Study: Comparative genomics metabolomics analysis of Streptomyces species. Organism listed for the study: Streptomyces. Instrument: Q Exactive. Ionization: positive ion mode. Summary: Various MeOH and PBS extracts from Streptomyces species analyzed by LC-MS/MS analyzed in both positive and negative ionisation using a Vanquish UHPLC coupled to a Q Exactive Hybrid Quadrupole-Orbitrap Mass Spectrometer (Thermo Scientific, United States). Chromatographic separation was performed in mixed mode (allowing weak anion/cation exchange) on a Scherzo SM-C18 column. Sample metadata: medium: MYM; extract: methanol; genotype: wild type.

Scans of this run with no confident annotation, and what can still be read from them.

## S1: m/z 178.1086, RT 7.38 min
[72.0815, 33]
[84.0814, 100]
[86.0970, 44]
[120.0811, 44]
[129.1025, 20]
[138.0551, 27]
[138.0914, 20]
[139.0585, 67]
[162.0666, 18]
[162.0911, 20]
Tentative composition C8H12N5+. This spectrum alone may not be enough to confirm it.

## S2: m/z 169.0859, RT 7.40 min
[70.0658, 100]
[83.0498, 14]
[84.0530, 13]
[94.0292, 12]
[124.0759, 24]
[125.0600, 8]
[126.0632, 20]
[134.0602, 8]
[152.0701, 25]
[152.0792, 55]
By mass alone: 125.0600 C7H9O2+, 124.0759 C7H10NO+, 94.0292 C5H4NO+, 83.0498 C5H7O+. No confident formula. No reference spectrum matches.

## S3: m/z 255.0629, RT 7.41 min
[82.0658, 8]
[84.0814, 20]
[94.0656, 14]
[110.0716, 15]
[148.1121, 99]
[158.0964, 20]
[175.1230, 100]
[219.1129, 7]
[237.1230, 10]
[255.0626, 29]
By mass alone: 110.0716 C5H8N3+, 94.0656 C6H8N+, 84.0814 C5H10N+, 82.0658 C5H8N+. Commonly read as 84.0814 (lysine or pipecolate immonium), though other structures fit. No confident formula. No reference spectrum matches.

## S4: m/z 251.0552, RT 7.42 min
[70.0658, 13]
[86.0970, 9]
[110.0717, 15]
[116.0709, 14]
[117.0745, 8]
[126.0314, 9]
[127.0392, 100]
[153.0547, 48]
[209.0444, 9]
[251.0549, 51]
By mass alone: 153.0547 C8H9O3+, 127.0392 C6H7O3+, 116.0709 C5H10NO2+, 110.0717 C5H8N3+, 70.0658 C4H8N+. No confident formula. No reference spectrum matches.

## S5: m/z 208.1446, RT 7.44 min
[70.0658, 14] "C4H8N+"
[95.0609, 31] "C5H7N2+"
[97.0653, 3]
[112.0873, 3] "C5H10N3+"
[149.0599, 7]
[151.1230, 13] "C9H15N2+"
[162.0912, 3] "C10H12NO+"
[178.0863, 4]
[190.0862, 4]
[208.1448, 100] "C11H18N3O+ precursor"
C11H18N3O+; most likely C11H17N3O as [M+H]+. No structure assigned.

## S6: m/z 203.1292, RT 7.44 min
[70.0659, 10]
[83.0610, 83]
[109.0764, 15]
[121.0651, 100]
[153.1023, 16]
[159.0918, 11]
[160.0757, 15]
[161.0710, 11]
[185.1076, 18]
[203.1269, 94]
By mass alone: 159.0918 C10H11N2+, 109.0764 C6H9N2+, 83.0610 C4H7N2+. No confident formula. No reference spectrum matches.

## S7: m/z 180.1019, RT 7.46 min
[111.0557, 27]
[111.0921, 37]
[120.0811, 45] "C8H10N+"
[121.0287, 26] "C7H5O2+"
[122.0603, 60] "C7H8NO+"
[122.0881, 36]
[123.0443, 28] "C7H7O2+"
[136.0758, 82] "C8H10NO+"
[164.0701, 30] "C9H10NO2+"
[164.1070, 100]
C10H14NO2+; most likely C10H13NO2 as [M+H]+. No structure assigned.

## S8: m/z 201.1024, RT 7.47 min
[70.0659, 4] "C4H8N+"
[83.0610, 65] "C4H7N2+"
[91.0548, 5] "C7H7+"
[93.0704, 10] "C7H9+"
[103.0547, 4] "C8H7+"
[109.0764, 5] "C6H9N2+"
[121.0651, 100] "C8H9O+"
[160.0758, 5] "C10H10NO+"
[161.0710, 10] "C9H9N2O+"
[185.1076, 8]
Tentative composition C12H13N2O+. This ion alone may not settle the call.

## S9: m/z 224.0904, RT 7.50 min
[150.0914, 8] "C9H12NO+"
[160.0758, 12] "C10H10NO+"
[164.0702, 15] "C9H10NO2+"
[178.0861, 26] "C10H12NO2+"
[181.0974, 7]
[188.0706, 11] "C11H10NO2+"
[206.0813, 51] "C11H12NO3+"
[206.1161, 10]
[206.1535, 8]
[224.0910, 100] "C11H14NO4+ precursor"
Tentative composition C11H14NO4+.

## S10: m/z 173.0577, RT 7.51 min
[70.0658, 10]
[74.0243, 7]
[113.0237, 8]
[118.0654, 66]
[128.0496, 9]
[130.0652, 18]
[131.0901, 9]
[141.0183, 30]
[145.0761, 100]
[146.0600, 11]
By mass alone: 128.0496 C9H6N+, 113.0237 C5H5O3+, 74.0243 C2H4NO2+, 70.0658 C4H8N+. No confident formula. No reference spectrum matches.

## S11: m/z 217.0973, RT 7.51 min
[70.0659, 16] "C4H8N+"
[81.0453, 8] "C4H5N2+"
[91.0547, 6] "C7H7+"
[123.0556, 11] "C6H7N2O+"
[144.0813, 6] "C10H10N+"
[145.0760, 14] "C9H9N2+"
[171.0916, 11] "C11H11N2+"
[172.1120, 13]
[199.0856, 12]
[217.0962, 100] "C12H13N2O2+ precursor"
Tentative composition C12H13N2O2+.

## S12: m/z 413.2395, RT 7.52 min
[70.0659, 100] "C4H8N+"
[72.0815, 50] "C4H10N+"
[86.0970, 38] "C5H12N+"
[116.0709, 54] "C5H10NO2+"
[171.1495, 23] "C9H19N2O+"
[199.1443, 21] "C10H19N2O2+"
[203.1024, 24] "C8H15N2O4+"
[217.1183, 37] "C9H17N2O4+"
[300.1913, 13]
[303.1705, 17] "C17H23N2O3+"
C19H33N4O6+; most likely C19H32N4O6 as [M+H]+. No structure assigned.

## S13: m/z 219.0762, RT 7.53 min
[70.0659, 15]
[130.0653, 36] "C9H8N+"
[132.0446, 17] "C8H6NO+"
[157.0761, 19] "C10H9N2+"
[158.0601, 55] "C10H8NO+"
[170.0601, 24]
[175.0867, 100] "C10H11N2O+"
[180.0881, 21]
[203.0809, 25]
[203.1172, 16]
Tentative composition C11H11N2O3+. This spectrum alone may not be enough to confirm it.

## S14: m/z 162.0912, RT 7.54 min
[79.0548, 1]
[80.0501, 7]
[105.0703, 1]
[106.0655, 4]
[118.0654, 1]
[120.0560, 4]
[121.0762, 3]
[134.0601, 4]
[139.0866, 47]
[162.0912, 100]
Tentative composition C10H12NO+.

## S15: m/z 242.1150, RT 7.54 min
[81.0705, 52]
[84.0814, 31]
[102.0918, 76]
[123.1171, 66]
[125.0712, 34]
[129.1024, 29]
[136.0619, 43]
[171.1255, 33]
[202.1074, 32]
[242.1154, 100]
By mass alone: 136.0619 C5H6N5+, 129.1024 C6H13N2O+, 125.0712 C6H9N2O+, 123.1171 C9H15+, 102.0918 C5H12NO+, 84.0814 C5H10N+, 81.0705 C6H9+. Commonly read as 136.0619 (protonated adenine), 84.0814 (lysine or pipecolate immonium), though other structures fit. No confident formula. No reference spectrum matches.
